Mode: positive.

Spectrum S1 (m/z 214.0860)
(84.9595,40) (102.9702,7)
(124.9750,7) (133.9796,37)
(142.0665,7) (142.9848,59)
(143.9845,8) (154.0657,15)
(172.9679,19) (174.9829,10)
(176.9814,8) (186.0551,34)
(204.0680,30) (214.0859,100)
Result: Reads as calcium adduct ion (CaC7H19O3Na+). Elutes at 0.5 min.

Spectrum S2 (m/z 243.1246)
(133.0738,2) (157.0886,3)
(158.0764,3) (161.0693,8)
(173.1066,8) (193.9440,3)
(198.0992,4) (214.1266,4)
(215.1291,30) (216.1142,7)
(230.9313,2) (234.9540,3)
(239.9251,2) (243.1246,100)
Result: Likely formula C13H14N4O ([M+H]+, ion C13H15N4O+). This scan alone may not settle the call. Elutes at 0.6 min.
Fragment ions: m/z 157.0886 C11H11N+•; m/z 173.1066 C11H13N2+ (loss of C2H2N2O); m/z 215.1291 C12H15N4+ (loss of CO); m/z 216.1142 C12H14N3O+ (loss of HCN); m/z 243.1246 C13H15N4O+ (precursor)
Ranked candidates for C13H14N4O [M+H]+: N-[4-[(4,6-dimethylpyrimidin-2-yl)amino]phenyl]formamide, Cc1cc(C)nc(Nc2ccc(NC=O)cc2)n1 (0.12); not listed (0.88)

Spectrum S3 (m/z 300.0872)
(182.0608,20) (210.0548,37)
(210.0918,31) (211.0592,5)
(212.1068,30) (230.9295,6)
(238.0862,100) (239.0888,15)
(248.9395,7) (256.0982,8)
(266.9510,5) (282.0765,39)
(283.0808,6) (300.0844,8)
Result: Likely formula C16H13NO5 ([M+H]+, ion C16H14NO5+). Elutes at 0.8 min.
Fragment ions: m/z 182.0608 C12H8NO+; m/z 210.0548 C13H8NO2+ (loss of C3H6O3); m/z 210.0918 C14H12NO+ (loss of C2H2O4); m/z 212.1068 C14H14NO+ (loss of C2O4); m/z 238.0862 C15H12NO2+ (loss of CH2O3); m/z 256.0982 C15H14NO3+ (loss of CO2); m/z 282.0765 C16H12NO4+ (loss of H2O); m/z 300.0844 C16H14NO5+ (precursor)

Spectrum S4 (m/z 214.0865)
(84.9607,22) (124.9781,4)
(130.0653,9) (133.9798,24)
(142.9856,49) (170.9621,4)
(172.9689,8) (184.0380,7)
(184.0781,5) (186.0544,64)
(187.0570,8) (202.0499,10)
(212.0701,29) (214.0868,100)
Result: Composition C13H12NO2+; not identified further. This scan alone may not settle the call. Elutes at 1.0 min.

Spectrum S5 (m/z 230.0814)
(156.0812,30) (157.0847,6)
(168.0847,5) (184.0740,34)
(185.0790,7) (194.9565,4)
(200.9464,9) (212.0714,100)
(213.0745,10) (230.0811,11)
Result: Mass differences fit H2O to 212.0714, C2H2O3 to 156.0812. No formula scored well. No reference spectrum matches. Elutes at 1.3 min.

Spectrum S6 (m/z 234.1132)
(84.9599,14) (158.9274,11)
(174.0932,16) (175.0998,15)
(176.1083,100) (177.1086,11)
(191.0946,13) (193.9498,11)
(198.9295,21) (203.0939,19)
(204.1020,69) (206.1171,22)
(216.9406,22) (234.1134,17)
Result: Best ion formula, uncertain: C13H16NO3+. The call may need more than this one scan. Elutes at 1.5 min.
Fragment ions: m/z 175.0998 C11H13NO+•; m/z 176.1083 C11H14NO+ (loss of C2H2O2); m/z 191.0946 C11H13NO2+•; m/z 203.0939 C12H13NO2+•; m/z 204.1020 C12H14NO2+ (loss of CH2O); m/z 206.1171 C12H16NO2+ (loss of CO); m/z 234.1134 C13H16NO3+ (precursor)

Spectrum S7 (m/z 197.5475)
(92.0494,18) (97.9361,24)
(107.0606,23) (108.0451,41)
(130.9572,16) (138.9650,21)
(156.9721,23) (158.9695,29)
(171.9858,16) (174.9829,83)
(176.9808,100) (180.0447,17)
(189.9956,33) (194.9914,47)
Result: No formula scored well. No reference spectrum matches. Elutes at 2.6 min.

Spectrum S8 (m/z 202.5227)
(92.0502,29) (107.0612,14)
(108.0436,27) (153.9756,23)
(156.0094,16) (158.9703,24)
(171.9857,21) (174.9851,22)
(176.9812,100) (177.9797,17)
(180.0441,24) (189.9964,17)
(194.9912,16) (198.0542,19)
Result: No formula scored well. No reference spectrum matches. Elutes at 2.7 min.

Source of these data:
MS platform: impact
Preparation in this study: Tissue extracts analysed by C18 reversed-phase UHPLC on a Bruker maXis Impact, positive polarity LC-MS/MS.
Run type: standard
Material: standard mix
Method: C18 RP-UHPLC positive maXis Impact
